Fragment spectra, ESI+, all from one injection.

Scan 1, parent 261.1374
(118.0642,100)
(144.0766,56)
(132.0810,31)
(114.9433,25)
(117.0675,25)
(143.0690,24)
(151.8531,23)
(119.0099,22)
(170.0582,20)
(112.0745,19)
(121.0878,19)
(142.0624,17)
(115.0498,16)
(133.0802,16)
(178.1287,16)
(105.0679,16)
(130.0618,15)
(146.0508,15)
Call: Low-mass fragments fit 132.0810 C9H10N+, 115.0498 C4H7N2O2+. RT = 131 s

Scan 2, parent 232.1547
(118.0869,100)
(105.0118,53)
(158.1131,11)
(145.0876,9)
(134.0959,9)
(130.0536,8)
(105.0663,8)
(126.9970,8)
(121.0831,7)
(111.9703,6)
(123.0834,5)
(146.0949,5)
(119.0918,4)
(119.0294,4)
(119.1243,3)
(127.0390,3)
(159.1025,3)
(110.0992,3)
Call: Best ion formula, uncertain: C11H22NO4+. RT = 118 s

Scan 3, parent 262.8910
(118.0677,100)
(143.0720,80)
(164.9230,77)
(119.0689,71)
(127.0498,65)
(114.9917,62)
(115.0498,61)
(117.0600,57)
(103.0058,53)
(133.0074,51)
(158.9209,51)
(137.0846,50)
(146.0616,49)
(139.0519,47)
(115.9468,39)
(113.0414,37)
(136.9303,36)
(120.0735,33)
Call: Not annotated. RT = 128 s

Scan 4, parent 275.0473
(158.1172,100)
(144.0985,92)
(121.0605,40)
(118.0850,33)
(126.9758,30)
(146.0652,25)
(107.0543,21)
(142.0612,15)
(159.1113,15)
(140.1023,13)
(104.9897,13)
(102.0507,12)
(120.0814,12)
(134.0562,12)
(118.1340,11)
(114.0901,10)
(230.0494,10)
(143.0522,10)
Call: Not annotated. RT = 112 s

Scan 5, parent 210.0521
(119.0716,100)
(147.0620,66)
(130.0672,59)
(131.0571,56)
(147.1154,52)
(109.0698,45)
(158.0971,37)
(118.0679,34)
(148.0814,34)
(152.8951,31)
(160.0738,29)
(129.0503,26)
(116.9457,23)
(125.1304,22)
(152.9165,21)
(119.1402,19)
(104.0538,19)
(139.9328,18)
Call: Best ion formula, uncertain: C11H9NNaO2+. Another ion of the same compound would help confirm this. Some main peaks are unassigned, so the spectrum may be mixed. RT = 122 s

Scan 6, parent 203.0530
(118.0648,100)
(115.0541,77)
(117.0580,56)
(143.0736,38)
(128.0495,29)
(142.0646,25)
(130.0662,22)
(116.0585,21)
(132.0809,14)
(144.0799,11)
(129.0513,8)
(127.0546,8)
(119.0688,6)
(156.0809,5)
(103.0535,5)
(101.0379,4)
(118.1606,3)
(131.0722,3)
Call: Low-mass fragments fit 130.0662 C9H8N+, 128.0495 C9H6N+, 127.0546 C10H7+, 115.0541 C9H7+. Commonly read as 130.0662 (indole methylene), though other structures fit. RT = 124 s

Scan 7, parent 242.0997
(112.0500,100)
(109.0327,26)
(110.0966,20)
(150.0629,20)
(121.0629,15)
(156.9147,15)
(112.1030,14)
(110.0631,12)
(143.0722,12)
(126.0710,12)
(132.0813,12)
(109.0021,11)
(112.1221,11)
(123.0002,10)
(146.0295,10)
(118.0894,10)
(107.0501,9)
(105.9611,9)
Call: Best ion formula, uncertain: C9H17NNaO5+. Another ion of the same compound would help confirm this. RT = 119 s

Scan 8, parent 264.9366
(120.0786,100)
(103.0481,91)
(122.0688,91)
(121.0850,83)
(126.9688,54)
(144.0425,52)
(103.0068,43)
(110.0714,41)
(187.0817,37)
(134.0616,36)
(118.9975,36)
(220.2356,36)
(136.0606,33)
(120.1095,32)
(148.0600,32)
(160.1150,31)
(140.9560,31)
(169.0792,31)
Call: No annotation. RT = 111 s

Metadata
Listed for the study as a whole: rat, mouse
Acquired on: 6530 QTOF/MS
Preparation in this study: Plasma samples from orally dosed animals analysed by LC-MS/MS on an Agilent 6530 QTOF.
Time: 4 h
Material: plasma
Study: sildenafil oral dosing in vivo data at rat, mouse
